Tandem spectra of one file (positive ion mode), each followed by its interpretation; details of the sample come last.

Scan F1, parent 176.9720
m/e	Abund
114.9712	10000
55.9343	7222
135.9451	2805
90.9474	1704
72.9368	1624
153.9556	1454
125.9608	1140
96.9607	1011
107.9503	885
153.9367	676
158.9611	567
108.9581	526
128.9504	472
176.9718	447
Likely inorganic or metal-containing ion. Confidence 0.80. Retention 3.5 min.

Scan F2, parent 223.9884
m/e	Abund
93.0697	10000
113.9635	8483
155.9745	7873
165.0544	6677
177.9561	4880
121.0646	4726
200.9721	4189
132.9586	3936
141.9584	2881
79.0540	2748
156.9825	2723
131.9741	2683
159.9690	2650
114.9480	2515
Likely inorganic or metal-containing ion. Confidence 0.80. Retention 3.5 min.

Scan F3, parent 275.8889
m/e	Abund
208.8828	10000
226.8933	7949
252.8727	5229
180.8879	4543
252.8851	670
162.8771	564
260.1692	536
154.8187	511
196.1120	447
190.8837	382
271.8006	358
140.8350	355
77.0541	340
Likely inorganic or metal-containing ion. Confidence 0.80. Retention 3.5 min.

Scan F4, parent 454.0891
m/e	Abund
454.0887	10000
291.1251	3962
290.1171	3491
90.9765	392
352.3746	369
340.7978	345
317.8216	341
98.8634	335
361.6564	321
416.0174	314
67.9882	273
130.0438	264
Tentative formulas, best first: C22H20N3O4S2+ (43% of fragment height). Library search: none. Retention 3.5 min.

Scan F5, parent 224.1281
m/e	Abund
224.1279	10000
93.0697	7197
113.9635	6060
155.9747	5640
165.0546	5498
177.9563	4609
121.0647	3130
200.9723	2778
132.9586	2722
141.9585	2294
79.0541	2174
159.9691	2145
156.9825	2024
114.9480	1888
Best ion formula, uncertain: C12H18NO3+. Much of the strong signal is not assigned to this ion. Retention 3.6 min.

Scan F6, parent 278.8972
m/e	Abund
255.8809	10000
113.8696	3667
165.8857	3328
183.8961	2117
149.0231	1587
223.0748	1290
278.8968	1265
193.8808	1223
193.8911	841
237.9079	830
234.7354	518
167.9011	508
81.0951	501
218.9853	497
Likely inorganic or metal-containing ion. Confidence 0.80. Retention 3.6 min.

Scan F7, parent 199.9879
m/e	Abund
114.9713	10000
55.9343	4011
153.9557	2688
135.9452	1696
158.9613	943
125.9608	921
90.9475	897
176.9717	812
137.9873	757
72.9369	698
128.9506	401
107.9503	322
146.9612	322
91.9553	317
Likely inorganic or metal-containing ion. Confidence 0.80. Retention 3.6 min.

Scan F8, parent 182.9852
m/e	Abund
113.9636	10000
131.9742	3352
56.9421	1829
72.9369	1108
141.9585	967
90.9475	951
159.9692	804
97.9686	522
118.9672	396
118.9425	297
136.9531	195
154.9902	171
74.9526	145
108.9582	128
Likely inorganic or metal-containing ion. Confidence 0.80. Retention 3.6 min.

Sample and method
Instrument: Orbitrap Fusion Lumos
This injection: run type: pooled QC; method: positive mode, MS2, Orbitrap Fusion Lumos
Study: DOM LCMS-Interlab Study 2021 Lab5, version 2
